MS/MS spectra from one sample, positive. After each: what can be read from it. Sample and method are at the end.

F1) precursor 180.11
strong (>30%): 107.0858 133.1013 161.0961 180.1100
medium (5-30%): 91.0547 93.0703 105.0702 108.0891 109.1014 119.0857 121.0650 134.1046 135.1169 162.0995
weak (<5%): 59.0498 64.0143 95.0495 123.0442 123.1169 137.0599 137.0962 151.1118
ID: Ion C11H15O2+, likely [M+H]+ of C11H14O2; structure open. The selected precursor is its M+1 isotope peak. Estimated probability 0.72. RT 2.3 min.

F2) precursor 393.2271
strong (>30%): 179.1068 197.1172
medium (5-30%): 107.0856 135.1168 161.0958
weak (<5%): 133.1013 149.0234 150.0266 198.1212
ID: Possibly a dimer of the ion at 197.1172. Fragments with one fitting formula: 107.0856 C8H11+. RT 2.3 min.

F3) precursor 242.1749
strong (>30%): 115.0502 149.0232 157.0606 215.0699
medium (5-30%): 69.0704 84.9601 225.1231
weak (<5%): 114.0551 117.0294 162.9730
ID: Fragments with one fitting formula: 69.0704 C5H9+. RT 2.3 min.

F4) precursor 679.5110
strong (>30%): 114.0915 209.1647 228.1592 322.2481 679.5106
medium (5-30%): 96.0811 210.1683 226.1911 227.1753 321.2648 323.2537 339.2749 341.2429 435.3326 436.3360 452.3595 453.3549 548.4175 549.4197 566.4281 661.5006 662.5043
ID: Fragments with one fitting formula: 114.0915 C6H12NO+, 96.0811 C6H10N+. RT 2.3 min.

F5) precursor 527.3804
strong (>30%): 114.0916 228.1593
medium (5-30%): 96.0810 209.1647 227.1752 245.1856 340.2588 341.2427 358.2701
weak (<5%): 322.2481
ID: Fragments with one fitting formula: 114.0916 C6H12NO+, 96.0810 C6H10N+. RT 2.3 min.

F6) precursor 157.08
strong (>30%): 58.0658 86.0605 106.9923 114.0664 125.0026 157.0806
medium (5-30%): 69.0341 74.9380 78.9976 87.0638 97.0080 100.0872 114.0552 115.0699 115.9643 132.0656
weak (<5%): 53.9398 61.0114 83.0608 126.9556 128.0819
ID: Best ion formula, uncertain: C6H10N3O2+. The selected precursor is its M+1 isotope peak. Estimated probability 0.73. RT 2.3 min.

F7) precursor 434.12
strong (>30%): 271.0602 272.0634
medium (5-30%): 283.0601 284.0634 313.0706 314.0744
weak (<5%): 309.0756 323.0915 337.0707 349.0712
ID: No confident match or formula. RT 2.3 min.

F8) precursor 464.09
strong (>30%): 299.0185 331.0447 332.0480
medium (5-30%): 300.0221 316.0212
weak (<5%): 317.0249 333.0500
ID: Tentatively COc1c(O)cc2c(=O)oc3c(OC)c(OC4OCC(O)C(O)C4O)cc4c(=O)oc1c2c34 or a related isomer (C21H18O12, [M+H]+). The selected precursor is its M+1 isotope peak. Estimated probability 0.51. RT 2.3 min.

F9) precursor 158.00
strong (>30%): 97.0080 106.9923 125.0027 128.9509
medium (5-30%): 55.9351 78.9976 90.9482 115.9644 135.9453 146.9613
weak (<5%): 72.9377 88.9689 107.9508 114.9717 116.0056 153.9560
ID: Reads as inorganic or metal-containing ion. Estimated probability 0.80. RT 2.3 min.

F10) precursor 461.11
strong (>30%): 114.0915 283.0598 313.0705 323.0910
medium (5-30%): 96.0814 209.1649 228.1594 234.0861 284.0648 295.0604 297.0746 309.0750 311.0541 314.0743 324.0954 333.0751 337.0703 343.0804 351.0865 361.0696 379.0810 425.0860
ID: Fragments with one fitting formula: 114.0915 C6H12NO+, 96.0814 C6H10N+. RT 2.3 min.

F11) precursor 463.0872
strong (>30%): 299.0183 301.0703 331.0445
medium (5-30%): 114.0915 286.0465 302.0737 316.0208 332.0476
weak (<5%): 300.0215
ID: Fragments with one fitting formula: 114.0915 C6H12NO+. RT 2.4 min.

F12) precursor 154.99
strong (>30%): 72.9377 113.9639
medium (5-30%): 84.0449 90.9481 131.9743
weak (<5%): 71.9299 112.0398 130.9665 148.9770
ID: Reads as inorganic or metal-containing ion. Estimated probability 0.80. RT 2.4 min.

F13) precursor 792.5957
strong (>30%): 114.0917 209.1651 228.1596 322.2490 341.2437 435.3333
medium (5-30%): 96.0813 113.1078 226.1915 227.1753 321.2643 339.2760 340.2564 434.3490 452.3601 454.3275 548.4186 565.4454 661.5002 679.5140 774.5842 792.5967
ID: Fragments with one fitting formula: 114.0917 C6H12NO+, 113.1078 C6H13N2+, 96.0813 C6H10N+. RT 2.4 min.

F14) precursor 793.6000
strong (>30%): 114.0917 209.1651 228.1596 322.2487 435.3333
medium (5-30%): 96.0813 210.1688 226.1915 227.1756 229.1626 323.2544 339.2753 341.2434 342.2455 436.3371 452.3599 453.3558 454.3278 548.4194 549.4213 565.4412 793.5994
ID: Fragments with one fitting formula: 114.0917 C6H12NO+, 96.0813 C6H10N+. RT 2.4 min.

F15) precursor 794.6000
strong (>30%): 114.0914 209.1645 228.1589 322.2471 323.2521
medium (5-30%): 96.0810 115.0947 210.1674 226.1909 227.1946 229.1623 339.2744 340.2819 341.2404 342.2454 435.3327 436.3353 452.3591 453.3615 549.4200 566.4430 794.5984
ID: Fragments with one fitting formula: 114.0914 C6H12NO+, 96.0810 C6H10N+. RT 2.4 min.

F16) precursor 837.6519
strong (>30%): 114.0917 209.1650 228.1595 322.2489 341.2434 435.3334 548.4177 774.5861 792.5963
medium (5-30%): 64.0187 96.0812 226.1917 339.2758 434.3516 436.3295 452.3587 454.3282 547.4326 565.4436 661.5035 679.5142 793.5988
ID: Fragments with one fitting formula: 114.0917 C6H12NO+, 96.0812 C6H10N+, 64.0187 C4H2N+. RT 2.4 min.

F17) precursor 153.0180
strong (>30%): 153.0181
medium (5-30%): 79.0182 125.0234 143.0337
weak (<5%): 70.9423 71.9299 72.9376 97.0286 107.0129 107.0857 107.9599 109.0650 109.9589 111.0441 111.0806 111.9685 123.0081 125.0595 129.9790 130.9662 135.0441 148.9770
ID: Fragments with one fitting formula: 125.0234 C6H5O3+, 97.0286 C5H5O2+, 79.0182 C5H3O+. RT 2.4 min.

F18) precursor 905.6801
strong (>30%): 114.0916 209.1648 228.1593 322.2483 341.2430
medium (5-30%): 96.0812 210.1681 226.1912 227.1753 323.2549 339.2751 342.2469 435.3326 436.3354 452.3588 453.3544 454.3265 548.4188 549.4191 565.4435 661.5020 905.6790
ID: Fragments with one fitting formula: 114.0916 C6H12NO+, 96.0812 C6H10N+. RT 2.5 min.

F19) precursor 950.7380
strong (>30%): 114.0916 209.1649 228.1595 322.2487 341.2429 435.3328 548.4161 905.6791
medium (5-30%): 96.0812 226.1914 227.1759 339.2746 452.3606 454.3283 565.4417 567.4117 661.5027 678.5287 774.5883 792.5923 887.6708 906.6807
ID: Fragments with one fitting formula: 114.0916 C6H12NO+, 96.0812 C6H10N+. RT 2.5 min.

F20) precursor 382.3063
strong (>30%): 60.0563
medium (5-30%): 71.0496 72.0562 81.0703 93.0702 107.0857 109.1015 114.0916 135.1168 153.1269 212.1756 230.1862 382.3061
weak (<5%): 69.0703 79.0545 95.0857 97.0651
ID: Fragments with one fitting formula: 114.0916 C6H12NO+, 109.1015 C8H13+, 107.0857 C8H11+, 93.0702 C7H9+, 81.0703 C6H9+, 71.0496 C4H7O+. RT 2.6 min.

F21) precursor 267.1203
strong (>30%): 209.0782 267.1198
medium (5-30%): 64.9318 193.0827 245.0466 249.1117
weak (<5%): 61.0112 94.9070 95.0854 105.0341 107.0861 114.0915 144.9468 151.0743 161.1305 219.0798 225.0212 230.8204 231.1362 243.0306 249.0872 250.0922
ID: Unassigned. RT 2.6 min.

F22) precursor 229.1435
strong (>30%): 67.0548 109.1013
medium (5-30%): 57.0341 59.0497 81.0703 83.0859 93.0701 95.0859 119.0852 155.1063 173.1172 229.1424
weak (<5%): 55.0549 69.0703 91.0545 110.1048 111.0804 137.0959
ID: Fragments with one fitting formula: 173.1172 C9H17O3+, 109.1013 C8H13+, 95.0859 C7H11+, 93.0701 C7H9+, 83.0859 C6H11+, 81.0703 C6H9+, 67.0548 C5H7+, 59.0497 C3H7O+, 57.0341 C3H5O+. RT 2.6 min.

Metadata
Source: Euphorbiaceae
Mass spectrometer: Q-Exactive Plus
Preparation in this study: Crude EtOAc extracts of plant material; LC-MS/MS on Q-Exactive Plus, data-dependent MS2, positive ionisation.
Extract: ethyl acetate
Setting: New Caledonia
Material: plant crude extract
Method: Q-Exactive Plus, ddMS2, positive mode
Title: New Caledonian Euphorbiaceae part2
